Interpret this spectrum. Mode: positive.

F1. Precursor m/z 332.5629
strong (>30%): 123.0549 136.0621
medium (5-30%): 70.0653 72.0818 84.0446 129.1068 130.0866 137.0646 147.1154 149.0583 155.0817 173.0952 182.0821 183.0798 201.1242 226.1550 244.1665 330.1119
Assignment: Low-mass fragments fit 130.0866 C6H12NO2+, 84.0446 C4H6NO+, 70.0653 C4H8N+. Observed at 0.3 min.

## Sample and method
Organism or sample type: Escherichia coli
Mass spectrometer: impact HD
Preparation in this study: Dried culture extracted with methanol-water (4:1); UltiMate 3000 UPLC, Kinetex C18 1.7 um 50x2.1 mm column, Bruker maXis Impact Q-TOF, ESI positive mode.
Sample: extract: methanol-water (4:1); strain: BL21; genotype: carries pCap05 vector with Akkermansia BGC
Dataset: Akkermansia muciniphila BGC cloned vector
Keywords: Gut microbiome, Akkermansia muciniphila
